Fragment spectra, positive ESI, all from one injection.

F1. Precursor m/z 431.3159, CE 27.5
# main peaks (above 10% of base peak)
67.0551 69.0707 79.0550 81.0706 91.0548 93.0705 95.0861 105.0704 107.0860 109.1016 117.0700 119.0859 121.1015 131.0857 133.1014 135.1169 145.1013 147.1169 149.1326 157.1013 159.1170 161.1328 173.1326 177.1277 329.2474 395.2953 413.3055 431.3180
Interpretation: Likely CC(CCCC(CO)C(=O)O)C1CCC2C3C(O)CC4CC(O)CCC4(C)C3CC(O)C12C or a close isomer (C27H46O6, [M+H-2H2O]+). Estimated probability 0.86.
Chance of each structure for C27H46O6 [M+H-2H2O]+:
  CC(CCCC(CO)C(=O)O)C1CCC2C3C(O)CC4CC(O)CCC4(C)C3CC(O)C12C (0.30)
  CC(CCC(O)C(C)C(=O)O)C1CCC2C3C(O)CC4CC(O)CCC4(C)C3CC(O)C12C (0.07)
  CC(CC(O)CC(C)C1CCC2C3C(O)CC4CC(O)CCC4(C)C3CC(O)C12C)C(=O)O (0.04)
  other (0.59)
Assigned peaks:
  m/z 431.3180 precursor
  m/z 413.3055 C27H41O3+ (H2O lost)
  m/z 395.2953 C27H39O2+ (2 H2O lost)
  m/z 329.2474 C22H33O2+
  m/z 177.1277 C12H17O+
  m/z 173.1326 C13H17+
  m/z 161.1328 C12H17+
  m/z 159.1170 C12H15+
  m/z 157.1013 C12H13+
  m/z 149.1326 C11H17+
  m/z 147.1169 C11H15+
  m/z 145.1013 C11H13+
  m/z 135.1169 C10H15+
  m/z 133.1014 C10H13+
  m/z 131.0857 C10H11+
  m/z 121.1015 C9H13+
  m/z 119.0859 C9H11+
  m/z 117.0700 C9H9+
  m/z 109.1016 C8H13+
  m/z 107.0860 C8H11+
  m/z 105.0704 C8H9+
  m/z 95.0861 C7H11+
  m/z 93.0705 C7H9+
  m/z 91.0548 C7H7+
  m/z 81.0706 C6H9+
  m/z 79.0550 C6H7+
  m/z 69.0707 C5H9+
  m/z 67.0551 C5H7+

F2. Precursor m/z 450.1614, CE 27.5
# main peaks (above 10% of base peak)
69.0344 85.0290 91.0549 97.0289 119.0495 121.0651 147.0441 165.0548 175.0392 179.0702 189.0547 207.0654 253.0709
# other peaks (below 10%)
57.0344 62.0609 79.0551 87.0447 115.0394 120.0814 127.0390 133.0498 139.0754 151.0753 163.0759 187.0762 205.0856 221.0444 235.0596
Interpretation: Tentatively Asperulosidic acid, CC(=O)OCC1=CC(O)C2C(C(=O)O)=COC(OC3OC(CO)C(O)C(O)C3O)C12 or a related isomer (C18H24O12, [M+NH4]+). Estimated probability 0.52.
Chance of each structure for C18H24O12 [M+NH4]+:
  Asperulosidic acid, CC(=O)OCC1=CC(O)C2C(C(=O)O)=COC(OC3OC(CO)C(O)C(O)C3O)C12 (0.52)
  6-O-Acetylscandoside, CC(=O)OC1C=C(CO)C2C(OC3OC(CO)C(O)C(O)C3O)OC=C(C(=O)O)C12 (0.03)
  COC(=O)C1=COC(OC2OC(CO)C(O)C(O)C2O)C2C1C=CC2(O)COC=O (in silico) (0.03)
  other (0.42)
Assigned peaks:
  m/z 253.0709 C12H13O6+
  m/z 221.0444 C11H9O5+
  m/z 207.0654 C11H11O4+
  m/z 205.0856 C12H13O3+
  m/z 189.0547 C11H9O3+
  m/z 187.0762 C12H11O2+
  m/z 179.0702 C10H11O3+
  m/z 175.0392 C10H7O3+
  m/z 165.0548 C9H9O3+
  m/z 163.0759 C10H11O2+
  m/z 151.0753 C9H11O2+
  m/z 147.0441 C9H7O2+
  m/z 139.0754 C8H11O2+
  m/z 133.0498 C5H9O4+
  m/z 127.0390 C6H7O3+
  m/z 121.0651 C8H9O+
  m/z 119.0495 C8H7O+
  m/z 115.0394 C5H7O3+
  m/z 97.0289 C5H5O2+
  m/z 91.0549 C7H7+
  m/z 87.0447 C4H7O2+
  m/z 85.0290 C4H5O2+
  m/z 79.0551 C6H7+
  m/z 69.0344 C4H5O+
  m/z 57.0344 C3H5O+

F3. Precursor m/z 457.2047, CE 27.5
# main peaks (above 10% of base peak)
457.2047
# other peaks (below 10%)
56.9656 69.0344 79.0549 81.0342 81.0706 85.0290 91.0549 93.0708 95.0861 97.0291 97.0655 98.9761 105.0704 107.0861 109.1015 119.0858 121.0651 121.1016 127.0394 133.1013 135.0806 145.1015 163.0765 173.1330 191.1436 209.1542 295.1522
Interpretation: Mass differences fit C6H10O5 to 295.1522. By mass alone: 173.1330 C13H17+, 145.1015 C11H13+, 135.0806 C9H11O+, 133.1013 C10H13+, 127.0394 C6H7O3+, 121.1016 C9H13+, 121.0651 C8H9O+, 119.0858 C9H11+, 109.1015 C8H13+, 107.0861 C8H11+, 105.0704 C8H9+, 97.0291 C5H5O2+, 95.0861 C7H11+, 91.0549 C7H7+, 85.0290 C4H5O2+, 81.0342 C5H5O+, 79.0549 C6H7+. Commonly read as 91.0549 (benzyl or tropylium), though other structures fit. Candidate ion formulas, none certain: C20H34NaO10+ (score 0.31, explains 87%). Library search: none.

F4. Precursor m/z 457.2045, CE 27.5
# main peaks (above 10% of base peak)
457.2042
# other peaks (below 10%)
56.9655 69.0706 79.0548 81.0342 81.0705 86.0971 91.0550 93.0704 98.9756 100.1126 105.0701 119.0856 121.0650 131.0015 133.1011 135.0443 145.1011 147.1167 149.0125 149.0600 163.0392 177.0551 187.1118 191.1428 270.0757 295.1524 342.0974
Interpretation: Mass differences fit C6H10O5 to 295.1524. By mass alone: 147.1167 C11H15+, 145.1011 C11H13+, 133.1011 C10H13+, 121.0650 C8H9O+, 119.0856 C9H11+, 105.0701 C8H9+, 100.1126 C6H14N+, 93.0704 C7H9+, 86.0971 C5H12N+, 81.0705 C6H9+, 79.0548 C6H7+. Commonly read as 86.0971 (leucine or isoleucine immonium), though other structures fit. Formula: undetermined. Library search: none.

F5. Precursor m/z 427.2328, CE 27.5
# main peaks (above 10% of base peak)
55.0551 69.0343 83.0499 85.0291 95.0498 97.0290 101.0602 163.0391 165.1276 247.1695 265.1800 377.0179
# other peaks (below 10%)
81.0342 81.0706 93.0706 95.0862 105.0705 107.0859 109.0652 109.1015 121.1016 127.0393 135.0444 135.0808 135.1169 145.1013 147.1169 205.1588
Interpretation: C22H35O8+; most likely C22H34O8 as [M+H]+. No structure assigned. Estimated probability 0.75.
Assigned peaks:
  m/z 265.1800 C16H25O3+
  m/z 247.1695 C16H23O2+
  m/z 205.1588 C14H21O+
  m/z 165.1276 C11H17O+
  m/z 163.0391 C9H7O3+
  m/z 147.1169 C11H15+
  m/z 145.1013 C11H13+
  m/z 135.1169 C10H15+
  m/z 135.0808 C9H11O+
  m/z 135.0444 C8H7O2+
  m/z 127.0393 C6H7O3+
  m/z 121.1016 C9H13+
  m/z 109.1015 C8H13+
  m/z 109.0652 C7H9O+
  m/z 107.0859 C8H11+
  m/z 105.0705 C8H9+
  m/z 101.0602 C5H9O2+
  m/z 97.0290 C5H5O2+
  m/z 95.0862 C7H11+
  m/z 95.0498 C6H7O+
  m/z 93.0706 C7H9+
  m/z 85.0291 C4H5O2+
  m/z 83.0499 C5H7O+
  m/z 81.0706 C6H9+
  m/z 81.0342 C5H5O+
  m/z 69.0343 C4H5O+
  m/z 55.0551 C4H7+

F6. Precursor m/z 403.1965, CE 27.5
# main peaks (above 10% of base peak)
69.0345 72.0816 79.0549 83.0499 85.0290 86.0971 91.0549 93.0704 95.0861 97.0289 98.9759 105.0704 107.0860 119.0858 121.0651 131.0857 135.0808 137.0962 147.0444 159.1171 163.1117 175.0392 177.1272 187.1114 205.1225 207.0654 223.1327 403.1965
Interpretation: Mass differences fit C6H12O6 to 223.1327. By mass alone: 163.1117 C11H15O+, 159.1171 C12H15+, 137.0962 C9H13O+, 135.0808 C9H11O+, 131.0857 C10H11+, 121.0651 C8H9O+, 119.0858 C9H11+, 107.0860 C8H11+, 105.0704 C8H9+, 97.0289 C5H5O2+, 95.0861 C7H11+, 93.0704 C7H9+, 91.0549 C7H7+, 85.0290 C4H5O2+, 79.0549 C6H7+. Commonly read as 91.0549 (benzyl or tropylium), though other structures fit. Formula: undetermined. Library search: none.

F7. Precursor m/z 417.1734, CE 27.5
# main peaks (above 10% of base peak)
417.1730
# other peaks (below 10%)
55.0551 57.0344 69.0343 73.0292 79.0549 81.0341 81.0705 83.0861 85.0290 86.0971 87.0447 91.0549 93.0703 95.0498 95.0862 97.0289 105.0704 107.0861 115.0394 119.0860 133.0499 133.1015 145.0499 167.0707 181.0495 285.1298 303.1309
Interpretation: By mass alone: 167.0707 C9H11O3+, 145.0499 C6H9O4+, 133.1015 C10H13+, 133.0499 C5H9O4+, 119.0860 C9H11+, 115.0394 C5H7O3+, 107.0861 C8H11+, 105.0704 C8H9+, 97.0289 C5H5O2+, 95.0862 C7H11+, 95.0498 C6H7O+, 93.0703 C7H9+, 91.0549 C7H7+, 87.0447 C4H7O2+, 86.0971 C5H12N+, 85.0290 C4H5O2+, 83.0861 C6H11+, 81.0705 C6H9+, 81.0341 C5H5O+, 79.0549 C6H7+. Commonly read as 91.0549 (benzyl or tropylium), 86.0971 (leucine or isoleucine immonium), though other structures fit. Formula: undetermined. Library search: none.

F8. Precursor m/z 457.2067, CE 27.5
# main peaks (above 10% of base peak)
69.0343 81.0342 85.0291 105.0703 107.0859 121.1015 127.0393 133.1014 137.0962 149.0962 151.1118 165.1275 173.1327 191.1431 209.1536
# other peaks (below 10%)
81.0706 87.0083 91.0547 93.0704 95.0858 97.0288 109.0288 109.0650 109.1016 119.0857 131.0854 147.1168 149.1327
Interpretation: Best ion formula, uncertain: C22H33O10+. The call may need more than this one scan. Estimated probability 0.72.
Assigned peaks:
  m/z 209.1536 C13H21O2+
  m/z 191.1431 C13H19O+
  m/z 173.1327 C13H17+
  m/z 165.1275 C11H17O+
  m/z 151.1118 C10H15O+
  m/z 149.1327 C11H17+
  m/z 149.0962 C10H13O+
  m/z 147.1168 C11H15+
  m/z 137.0962 C9H13O+
  m/z 133.1014 C10H13+
  m/z 131.0854 C10H11+
  m/z 127.0393 C6H7O3+
  m/z 121.1015 C9H13+
  m/z 119.0857 C9H11+
  m/z 109.1016 C8H13+
  m/z 109.0650 C7H9O+
  m/z 109.0288 C6H5O2+
  m/z 107.0859 C8H11+
  m/z 105.0703 C8H9+
  m/z 97.0288 C5H5O2+
  m/z 95.0858 C7H11+
  m/z 93.0704 C7H9+
  m/z 91.0547 C7H7+
  m/z 87.0083 C3H3O3+
  m/z 85.0291 C4H5O2+
  m/z 81.0706 C6H9+
  m/z 81.0342 C5H5O+
  m/z 69.0343 C4H5O+

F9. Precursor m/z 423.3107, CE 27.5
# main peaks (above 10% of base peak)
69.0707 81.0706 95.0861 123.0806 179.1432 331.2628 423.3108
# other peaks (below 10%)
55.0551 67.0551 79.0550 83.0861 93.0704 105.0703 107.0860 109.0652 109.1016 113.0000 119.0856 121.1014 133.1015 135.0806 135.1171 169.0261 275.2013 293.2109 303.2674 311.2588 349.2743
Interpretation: C25H43O5+; most likely C25H42O5 as [M+H]+. No structure assigned. Estimated probability 0.82.
Chance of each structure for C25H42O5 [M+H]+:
  CCCCCc1oc(C=CCCCCCCCCC(=O)OCC(O)CO)c(C)c1C (in silico) (0.16)
  other (0.84)
Assigned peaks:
  m/z 423.3108 precursor
  m/z 349.2743 C22H37O3+ (C3H6O2 lost)
  m/z 311.2588 C19H35O3+
  m/z 293.2109 C18H29O3+
  m/z 275.2013 C18H27O2+
  m/z 179.1432 C12H19O+
  m/z 135.1171 C10H15+
  m/z 135.0806 C9H11O+
  m/z 133.1015 C10H13+
  m/z 123.0806 C8H11O+
  m/z 121.1014 C9H13+
  m/z 119.0856 C9H11+
  m/z 109.1016 C8H13+
  m/z 109.0652 C7H9O+
  m/z 107.0860 C8H11+
  m/z 105.0703 C8H9+
  m/z 95.0861 C7H11+
  m/z 93.0704 C7H9+
  m/z 83.0861 C6H11+
  m/z 81.0706 C6H9+
  m/z 79.0550 C6H7+
  m/z 69.0707 C5H9+
  m/z 67.0551 C5H7+
  m/z 55.0551 C4H7+

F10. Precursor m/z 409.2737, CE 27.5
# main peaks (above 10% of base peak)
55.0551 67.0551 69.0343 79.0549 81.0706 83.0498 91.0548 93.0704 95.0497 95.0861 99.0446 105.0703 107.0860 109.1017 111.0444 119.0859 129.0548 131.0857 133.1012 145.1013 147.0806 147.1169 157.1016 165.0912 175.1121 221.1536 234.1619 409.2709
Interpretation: C27H37O3+; most likely C27H36O3 as [M+H]+. No structure assigned. Estimated probability 0.78.
Chance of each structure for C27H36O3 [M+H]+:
  Apo-10'-violaxanthal, CC(C=CC=O)=CC=CC=C(C)C=CC=C(C)C=CC12OC1(C)CC(O)CC2(C)C (0.22)
  CC(C=CC=O)=CC=CC=C(C)C=CC=C(C)C1C=C2C(C)(C)CC(O)CC2(C)O1 (in silico) (0.05)
  CC(=O)CCCC(C)(C)C(=O)C=CC(C)=CC=CC(C)=CC=CC=C(C)C=CC=O (0.03)
  other (0.70)
Assigned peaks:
  m/z 409.2709 precursor
  m/z 234.1619 C15H22O2+•
  m/z 221.1536 C14H21O2+
  m/z 175.1121 C12H15O+
  m/z 165.0912 C10H13O2+
  m/z 157.1016 C12H13+
  m/z 147.1169 C11H15+
  m/z 147.0806 C10H11O+
  m/z 145.1013 C11H13+
  m/z 133.1012 C10H13+
  m/z 131.0857 C10H11+
  m/z 129.0548 C6H9O3+
  m/z 119.0859 C9H11+
  m/z 111.0444 C6H7O2+
  m/z 109.1017 C8H13+
  m/z 107.0860 C8H11+
  m/z 105.0703 C8H9+
  m/z 99.0446 C5H7O2+
  m/z 95.0861 C7H11+
  m/z 95.0497 C6H7O+
  m/z 93.0704 C7H9+
  m/z 91.0548 C7H7+
  m/z 83.0498 C5H7O+
  m/z 81.0706 C6H9+
  m/z 79.0549 C6H7+
  m/z 69.0343 C4H5O+
  m/z 67.0551 C5H7+
  m/z 55.0551 C4H7+

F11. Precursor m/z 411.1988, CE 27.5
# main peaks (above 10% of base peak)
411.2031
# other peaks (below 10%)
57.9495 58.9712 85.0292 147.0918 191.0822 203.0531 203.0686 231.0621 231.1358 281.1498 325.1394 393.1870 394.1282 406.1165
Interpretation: Mass differences fit C6H12O6 to 231.1358. Candidate ion formulas, none certain: C17H27N6O6+ (score 0.54, explains 67%). The first would be C17H26N6O6 as [M+H]+. Assuming C17H27N6O6+: fragment formulas: 325.1394 C15H21N2O6+, 281.1498 C14H21N2O4+, 231.1358 C11H15N6+, 231.0621 C8H11N2O6+, 203.0686 C8H7N6O+, 191.0822 C10H11N2O2+, 147.0918 C9H11N2+, 85.0292 C4H5O2+. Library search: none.

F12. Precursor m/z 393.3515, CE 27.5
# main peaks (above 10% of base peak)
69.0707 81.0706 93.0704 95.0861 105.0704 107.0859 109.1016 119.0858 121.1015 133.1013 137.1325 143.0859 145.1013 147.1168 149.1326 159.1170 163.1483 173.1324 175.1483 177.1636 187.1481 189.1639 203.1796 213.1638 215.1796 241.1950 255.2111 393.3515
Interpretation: Best ion formula, uncertain: C29H45+. Estimated probability 0.86.
Assigned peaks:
  m/z 393.3515 precursor
  m/z 255.2111 C19H27+
  m/z 241.1950 C18H25+
  m/z 215.1796 C16H23+
  m/z 213.1638 C16H21+
  m/z 203.1796 C15H23+
  m/z 189.1639 C14H21+
  m/z 187.1481 C14H19+
  m/z 177.1636 C13H21+
  m/z 175.1483 C13H19+
  m/z 173.1324 C13H17+
  m/z 163.1483 C12H19+
  m/z 159.1170 C12H15+
  m/z 149.1326 C11H17+
  m/z 147.1168 C11H15+
  m/z 145.1013 C11H13+
  m/z 143.0859 C11H11+
  m/z 137.1325 C10H17+
  m/z 133.1013 C10H13+
  m/z 121.1015 C9H13+
  m/z 119.0858 C9H11+
  m/z 109.1016 C8H13+
  m/z 107.0859 C8H11+
  m/z 105.0704 C8H9+
  m/z 95.0861 C7H11+
  m/z 93.0704 C7H9+
  m/z 81.0706 C6H9+
  m/z 69.0707 C5H9+

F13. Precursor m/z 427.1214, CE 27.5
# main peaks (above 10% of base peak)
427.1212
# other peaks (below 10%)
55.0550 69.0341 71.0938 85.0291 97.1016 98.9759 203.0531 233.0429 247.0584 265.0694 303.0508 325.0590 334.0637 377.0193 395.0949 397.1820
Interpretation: C17H24NaO11+; most likely C17H24O11 as [M+Na]+. No structure assigned. Estimated probability 0.87.
Chance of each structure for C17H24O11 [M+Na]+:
  Feretoside, COC(=O)C1=COC(OC2OC(CO)C(O)C(O)C2O)C2C(CO)=CC(O)C12 (0.36)
  other (0.64)
Assigned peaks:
  m/z 427.1212 precursor
  m/z 395.0949 C16H20NaO10+ (CH4O lost)
  m/z 303.0508 C15H11O7+
  m/z 265.0694 C11H14NaO6+
  m/z 247.0584 C11H12NaO5+
  m/z 233.0429 C10H10NaO5+
  m/z 203.0531 C6H12NaO6+
  m/z 97.1016 C7H13+
  m/z 85.0291 C4H5O2+
  m/z 69.0341 C4H5O+
  m/z 55.0550 C4H7+

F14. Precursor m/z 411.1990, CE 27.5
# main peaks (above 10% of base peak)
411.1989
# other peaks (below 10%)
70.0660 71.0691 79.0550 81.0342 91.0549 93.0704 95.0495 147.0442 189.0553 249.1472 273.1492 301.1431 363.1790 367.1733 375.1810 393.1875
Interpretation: Mass differences fit C6H10O5 to 249.1472. By mass alone: 95.0495 C6H7O+, 93.0704 C7H9+, 91.0549 C7H7+. Commonly read as 91.0549 (benzyl or tropylium), though other structures fit. Formula: undetermined. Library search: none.

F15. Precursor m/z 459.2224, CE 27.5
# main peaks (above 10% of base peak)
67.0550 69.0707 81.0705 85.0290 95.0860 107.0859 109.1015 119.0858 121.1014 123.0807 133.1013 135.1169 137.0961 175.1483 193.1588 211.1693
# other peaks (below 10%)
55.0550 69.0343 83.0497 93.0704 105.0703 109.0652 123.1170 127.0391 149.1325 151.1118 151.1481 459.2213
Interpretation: Tentatively CC1=CC(=O)CC(C)(C)C1CCC(C)OC1OC(COC(=O)CC(=O)O)C(O)C(O)C1O or a related isomer (C22H34O10, [M+H]+). Likely class: Fatty Acyls. Estimated probability 0.69.
Chance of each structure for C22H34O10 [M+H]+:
  CC1=CC(=O)CC(C)(C)C1CCC(C)OC1OC(COC(=O)CC(=O)O)C(O)C(O)C1O (0.69)
  other (0.31)
Assigned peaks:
  m/z 459.2213 precursor
  m/z 211.1693 C13H23O2+
  m/z 193.1588 C13H21O+
  m/z 175.1483 C13H19+
  m/z 151.1481 C11H19+
  m/z 151.1118 C10H15O+
  m/z 149.1325 C11H17+
  m/z 137.0961 C9H13O+
  m/z 135.1169 C10H15+
  m/z 133.1013 C10H13+
  m/z 127.0391 C6H7O3+
  m/z 123.1170 C9H15+
  m/z 123.0807 C8H11O+
  m/z 121.1014 C9H13+
  m/z 119.0858 C9H11+
  m/z 109.1015 C8H13+
  m/z 109.0652 C7H9O+
  m/z 107.0859 C8H11+
  m/z 105.0703 C8H9+
  m/z 95.0860 C7H11+
  m/z 93.0704 C7H9+
  m/z 85.0290 C4H5O2+
  m/z 83.0497 C5H7O+
  m/z 81.0705 C6H9+
  m/z 69.0707 C5H9+
  m/z 69.0343 C4H5O+
  m/z 67.0550 C5H7+
  m/z 55.0550 C4H7+

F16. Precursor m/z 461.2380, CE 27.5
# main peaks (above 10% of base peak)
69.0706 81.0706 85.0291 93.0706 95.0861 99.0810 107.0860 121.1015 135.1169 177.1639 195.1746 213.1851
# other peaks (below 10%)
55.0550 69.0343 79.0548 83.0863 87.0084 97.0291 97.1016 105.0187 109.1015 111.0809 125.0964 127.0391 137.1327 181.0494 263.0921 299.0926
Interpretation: C22H37O10+; most likely C22H36O10 as [M+H]+. No structure assigned. Estimated probability 0.74.
Assigned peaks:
  m/z 213.1851 C13H25O2+
  m/z 195.1746 C13H23O+
  m/z 181.0494 C9H9O4+
  m/z 177.1639 C13H21+
  m/z 137.1327 C10H17+
  m/z 135.1169 C10H15+
  m/z 127.0391 C6H7O3+
  m/z 125.0964 C8H13O+
  m/z 121.1015 C9H13+
  m/z 111.0809 C7H11O+
  m/z 109.1015 C8H13+
  m/z 107.0860 C8H11+
  m/z 105.0187 C3H5O4+
  m/z 99.0810 C6H11O+
  m/z 97.1016 C7H13+
  m/z 97.0291 C5H5O2+
  m/z 95.0861 C7H11+
  m/z 93.0706 C7H9+
  m/z 87.0084 C3H3O3+
  m/z 85.0291 C4H5O2+
  m/z 83.0863 C6H11+
  m/z 81.0706 C6H9+
  m/z 79.0548 C6H7+
  m/z 69.0706 C5H9+
  m/z 69.0343 C4H5O+
  m/z 55.0550 C4H7+

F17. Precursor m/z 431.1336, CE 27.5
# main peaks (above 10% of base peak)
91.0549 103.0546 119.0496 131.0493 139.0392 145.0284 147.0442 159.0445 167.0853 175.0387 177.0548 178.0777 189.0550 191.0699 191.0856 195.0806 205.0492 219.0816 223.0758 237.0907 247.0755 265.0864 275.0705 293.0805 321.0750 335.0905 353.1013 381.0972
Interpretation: C22H23O9+; most likely C22H22O9 as [M+H]+. No structure assigned. Estimated probability 0.82.
Assigned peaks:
  m/z 381.0972 C21H17O7+ (CH6O2 lost)
  m/z 265.0864 C17H13O3+
  m/z 247.0755 C17H11O2+
  m/z 237.0907 C16H13O2+
  m/z 223.0758 C15H11O2+
  m/z 219.0816 C16H11O+
  m/z 205.0492 C11H9O4+
  m/z 195.0806 C14H11O+
  m/z 191.0856 C15H11+
  m/z 191.0699 C11H11O3+
  m/z 189.0550 C11H9O3+
  m/z 178.0777 C14H10+•
  m/z 177.0548 C10H9O3+
  m/z 175.0387 C10H7O3+
  m/z 167.0853 C13H11+
  m/z 159.0445 C10H7O2+
  m/z 147.0442 C9H7O2+
  m/z 145.0284 C9H5O2+
  m/z 139.0392 C7H7O3+
  m/z 131.0493 C9H7O+
  m/z 119.0496 C8H7O+
  m/z 103.0546 C8H7+
  m/z 91.0549 C7H7+

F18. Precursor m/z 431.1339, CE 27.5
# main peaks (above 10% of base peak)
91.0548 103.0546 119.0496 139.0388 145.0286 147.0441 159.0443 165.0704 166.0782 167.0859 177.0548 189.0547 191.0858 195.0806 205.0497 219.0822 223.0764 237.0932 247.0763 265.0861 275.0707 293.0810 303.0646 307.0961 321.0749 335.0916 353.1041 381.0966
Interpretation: C22H23O9+; most likely C22H22O9 as [M+H]+. No structure assigned. Estimated probability 0.82.
Assigned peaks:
  m/z 335.0916 C20H15O5+ (C2H8O4 lost)
  m/z 293.0810 C18H13O4+
  m/z 265.0861 C17H13O3+
  m/z 247.0763 C17H11O2+
  m/z 223.0764 C15H11O2+
  m/z 205.0497 C11H9O4+
  m/z 195.0806 C14H11O+
  m/z 191.0858 C15H11+
  m/z 189.0547 C11H9O3+
  m/z 177.0548 C10H9O3+
  m/z 167.0859 C13H11+
  m/z 166.0782 C13H10+•
  m/z 165.0704 C13H9+
  m/z 159.0443 C10H7O2+
  m/z 147.0441 C9H7O2+
  m/z 145.0286 C9H5O2+
  m/z 139.0388 C7H7O3+
  m/z 119.0496 C8H7O+
  m/z 103.0546 C8H7+
  m/z 91.0548 C7H7+

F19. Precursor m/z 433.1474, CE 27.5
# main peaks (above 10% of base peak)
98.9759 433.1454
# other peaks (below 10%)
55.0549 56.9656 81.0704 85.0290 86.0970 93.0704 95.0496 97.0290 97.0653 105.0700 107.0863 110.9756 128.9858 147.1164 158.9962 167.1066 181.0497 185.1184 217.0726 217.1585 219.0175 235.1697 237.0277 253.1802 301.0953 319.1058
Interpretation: By mass alone: 107.0863 C8H11+, 105.0700 C8H9+, 97.0653 C6H9O+, 97.0290 C5H5O2+, 95.0496 C6H7O+, 93.0704 C7H9+, 86.0970 C5H12N+, 85.0290 C4H5O2+, 81.0704 C6H9+. Commonly read as 86.0970 (leucine or isoleucine immonium), though other structures fit. Formula: undetermined. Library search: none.

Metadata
Species named by the depositors: Gardenia jasminoides
Acquired on: Q Exactive
Data set: Reference metabolome of Gardenia jasminoides, several tissues, redundant spectra removed
